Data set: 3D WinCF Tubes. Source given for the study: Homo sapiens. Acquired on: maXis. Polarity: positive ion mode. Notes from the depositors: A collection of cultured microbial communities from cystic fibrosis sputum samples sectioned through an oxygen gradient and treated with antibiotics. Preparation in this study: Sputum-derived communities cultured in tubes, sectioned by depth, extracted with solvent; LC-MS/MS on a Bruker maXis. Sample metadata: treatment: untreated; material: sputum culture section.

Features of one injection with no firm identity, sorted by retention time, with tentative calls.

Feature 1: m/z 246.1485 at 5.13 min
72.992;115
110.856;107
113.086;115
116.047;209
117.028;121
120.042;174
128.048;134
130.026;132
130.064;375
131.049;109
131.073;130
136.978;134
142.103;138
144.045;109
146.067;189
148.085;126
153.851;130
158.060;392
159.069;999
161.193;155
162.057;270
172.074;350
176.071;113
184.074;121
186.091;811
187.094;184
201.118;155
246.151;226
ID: Likely formula C15H19NO2 ([M+H]+, ion C15H20NO2+).
Peaks:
- m/z 130.064 C9H8N+
- m/z 131.049 C9H7O+
- m/z 144.045 C9H6NO+
- m/z 158.060 C10H8NO+
- m/z 172.074 C11H10NO+
- m/z 176.071 C10H10NO2+
- m/z 186.091 C12H12NO+
- m/z 246.151 C15H20NO2+ (precursor)

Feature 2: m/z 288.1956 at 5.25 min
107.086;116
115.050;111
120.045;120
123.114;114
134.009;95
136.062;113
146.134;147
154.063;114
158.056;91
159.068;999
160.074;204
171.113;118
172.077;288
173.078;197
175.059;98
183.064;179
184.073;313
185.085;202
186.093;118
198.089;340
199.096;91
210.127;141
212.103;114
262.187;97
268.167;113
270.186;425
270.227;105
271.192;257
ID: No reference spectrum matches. Formula: undetermined. Mass differences fit H2O to 270.186. Fragments with one fitting formula: 107.086 C8H11+.

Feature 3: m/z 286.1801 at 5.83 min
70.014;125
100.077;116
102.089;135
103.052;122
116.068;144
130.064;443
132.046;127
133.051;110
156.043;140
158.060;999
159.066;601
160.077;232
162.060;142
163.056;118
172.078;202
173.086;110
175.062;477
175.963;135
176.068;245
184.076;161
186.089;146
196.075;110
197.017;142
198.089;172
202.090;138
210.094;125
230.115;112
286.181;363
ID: Tentatively CCCCCC=CCc1c(C)c(O)c2ccccc2[n+]1[O-] or a related isomer (C18H23NO2, [M+H]+).

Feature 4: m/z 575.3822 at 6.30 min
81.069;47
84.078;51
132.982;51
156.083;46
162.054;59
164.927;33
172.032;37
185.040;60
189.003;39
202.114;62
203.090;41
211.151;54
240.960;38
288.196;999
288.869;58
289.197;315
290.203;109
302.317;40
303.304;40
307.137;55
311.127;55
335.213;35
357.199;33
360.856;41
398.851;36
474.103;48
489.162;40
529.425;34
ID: Best ion formula, uncertain: C36H51N2O4+. This ion alone may not settle the call.
Peaks:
- m/z 81.069 C6H9+
- m/z 162.054 C9H8NO2+
- m/z 288.196 C18H26NO2+
- m/z 303.304 C22H39+
- m/z 311.127 C19H19O4+

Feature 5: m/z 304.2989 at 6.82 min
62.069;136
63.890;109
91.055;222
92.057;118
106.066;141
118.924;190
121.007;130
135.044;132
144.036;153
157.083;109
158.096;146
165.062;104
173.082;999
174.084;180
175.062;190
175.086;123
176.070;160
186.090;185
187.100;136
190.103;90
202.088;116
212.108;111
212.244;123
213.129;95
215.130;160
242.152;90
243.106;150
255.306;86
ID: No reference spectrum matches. Formula: undetermined. Fragments with one fitting formula: 106.066 C7H8N+, 91.055 C7H7+. Possible markers: 91.055 (benzyl or tropylium).

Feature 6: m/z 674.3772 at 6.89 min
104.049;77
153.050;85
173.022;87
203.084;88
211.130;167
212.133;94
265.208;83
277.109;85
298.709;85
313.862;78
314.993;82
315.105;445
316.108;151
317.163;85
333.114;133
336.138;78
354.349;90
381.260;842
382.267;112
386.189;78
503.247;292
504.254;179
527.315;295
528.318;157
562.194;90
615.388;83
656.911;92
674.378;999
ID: Best ion formula, uncertain: C32H58NaO13+. What was isolated is the M+1 isotope of that ion.

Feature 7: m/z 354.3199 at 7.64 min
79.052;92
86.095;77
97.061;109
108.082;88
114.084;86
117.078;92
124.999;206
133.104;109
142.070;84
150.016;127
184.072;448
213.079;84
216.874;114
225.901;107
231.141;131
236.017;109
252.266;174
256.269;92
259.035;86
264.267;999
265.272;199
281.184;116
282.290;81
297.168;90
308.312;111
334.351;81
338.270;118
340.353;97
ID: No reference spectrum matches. Formula: undetermined. Mass differences fit CH2O2 to 308.312. Fragments with one fitting formula: 108.082 C7H10N+, 86.095 C5H12N+.

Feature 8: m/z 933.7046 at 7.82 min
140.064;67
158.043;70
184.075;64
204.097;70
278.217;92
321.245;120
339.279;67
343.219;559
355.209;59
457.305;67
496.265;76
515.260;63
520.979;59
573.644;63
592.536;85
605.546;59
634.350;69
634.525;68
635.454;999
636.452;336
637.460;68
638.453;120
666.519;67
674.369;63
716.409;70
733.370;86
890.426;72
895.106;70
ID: A weak lead: PC 46:7, C54H94NO8P, [M+NH4]+.
Peaks:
- m/z 158.043 C6H8NO4+
- m/z 592.536 C34H75NO4P+
- m/z 636.452 C33H67NO8P+
- m/z 638.453 C36H65NO6P+
- m/z 666.519 C39H73NO5P+

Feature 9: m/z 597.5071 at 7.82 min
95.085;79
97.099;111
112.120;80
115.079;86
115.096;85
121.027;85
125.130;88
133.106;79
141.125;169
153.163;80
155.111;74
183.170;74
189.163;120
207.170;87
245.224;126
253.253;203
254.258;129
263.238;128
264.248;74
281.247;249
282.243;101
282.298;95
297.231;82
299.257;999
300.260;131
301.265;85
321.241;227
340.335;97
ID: Best ion formula, uncertain: C36H69O6+.
Peaks:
- m/z 95.085 C7H11+
- m/z 121.027 C7H5O2+
- m/z 153.163 C11H21+
- m/z 189.163 C14H21+
- m/z 245.224 C18H29+
- m/z 253.253 C17H33O+
- m/z 263.238 C18H31O+
- m/z 281.247 C18H33O2+
- m/z 299.257 C18H35O3+
- m/z 321.241 C20H33O3+

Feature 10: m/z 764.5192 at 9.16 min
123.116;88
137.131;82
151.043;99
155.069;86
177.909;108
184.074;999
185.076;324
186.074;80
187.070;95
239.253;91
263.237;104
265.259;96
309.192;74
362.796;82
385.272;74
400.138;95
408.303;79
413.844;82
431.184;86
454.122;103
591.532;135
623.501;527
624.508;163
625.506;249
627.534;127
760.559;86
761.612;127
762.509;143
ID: Best ion formula, uncertain: C43H75NO8P+. Class: Glycerophospholipids.
Peaks:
- m/z 123.116 C9H15+
- m/z 137.131 C10H17+
- m/z 155.069 C8H11O3+
- m/z 186.074 C8H12NO4+
- m/z 263.237 C18H31O+
- m/z 431.184 C20H32O8P+
- m/z 591.532 C38H71O4+
- m/z 623.501 C41H67O4+
- m/z 627.534 C41H71O4+

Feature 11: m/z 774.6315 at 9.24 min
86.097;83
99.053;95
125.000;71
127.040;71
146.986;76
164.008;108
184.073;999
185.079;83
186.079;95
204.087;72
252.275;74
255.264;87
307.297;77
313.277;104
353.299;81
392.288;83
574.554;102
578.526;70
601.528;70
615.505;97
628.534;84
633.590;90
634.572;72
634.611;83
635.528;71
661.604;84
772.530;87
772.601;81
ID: A weak lead: PC O-36:1, C44H88NO7P, [M+H]+.
Peaks:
- m/z 86.097 C5H12N+
- m/z 125.000 C2H6O4P+
- m/z 127.040 C6H7O3+
- m/z 307.297 C21H39O+
- m/z 392.288 C20H43NO4P+
- m/z 574.554 C38H72NO2+
- m/z 578.526 C33H73NO4P+
- m/z 601.528 C36H74O4P+
- m/z 633.590 C38H82O4P+
- m/z 634.572 C40H76NO4+
- m/z 634.611 C41H80NO3+

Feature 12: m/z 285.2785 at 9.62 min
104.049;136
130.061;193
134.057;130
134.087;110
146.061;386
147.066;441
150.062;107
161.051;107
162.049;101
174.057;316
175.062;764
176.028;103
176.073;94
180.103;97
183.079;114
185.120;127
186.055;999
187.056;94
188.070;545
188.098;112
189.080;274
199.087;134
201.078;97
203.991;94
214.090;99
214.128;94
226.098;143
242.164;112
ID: Best ion formula, uncertain: C18H37O2+. Some main peaks are unassigned, so the spectrum may be mixed.

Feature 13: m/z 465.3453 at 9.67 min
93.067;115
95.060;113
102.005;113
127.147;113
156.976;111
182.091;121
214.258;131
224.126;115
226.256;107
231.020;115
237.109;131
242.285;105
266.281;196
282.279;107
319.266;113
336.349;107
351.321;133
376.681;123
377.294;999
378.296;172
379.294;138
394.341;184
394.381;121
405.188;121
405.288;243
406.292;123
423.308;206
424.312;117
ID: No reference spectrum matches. Formula: undetermined. Fragments with one fitting formula: 127.147 C9H19+, 95.060 C5H7N2+.

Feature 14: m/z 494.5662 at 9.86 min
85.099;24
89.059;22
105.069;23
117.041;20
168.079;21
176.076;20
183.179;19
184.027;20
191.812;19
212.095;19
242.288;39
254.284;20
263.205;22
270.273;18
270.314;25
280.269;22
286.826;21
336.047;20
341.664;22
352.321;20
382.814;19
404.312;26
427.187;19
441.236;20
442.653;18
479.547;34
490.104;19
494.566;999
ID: Best ion formula, uncertain: C34H72N+. This scan alone may not settle the call.

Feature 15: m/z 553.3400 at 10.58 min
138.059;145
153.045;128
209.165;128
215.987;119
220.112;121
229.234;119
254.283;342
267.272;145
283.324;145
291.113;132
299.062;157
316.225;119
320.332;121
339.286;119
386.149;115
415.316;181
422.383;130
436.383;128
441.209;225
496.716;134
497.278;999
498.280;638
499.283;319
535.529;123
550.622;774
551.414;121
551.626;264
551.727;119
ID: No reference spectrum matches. Formula: undetermined. Mass differences fit C4H8 to 497.278, C12H20O10 to 229.234.
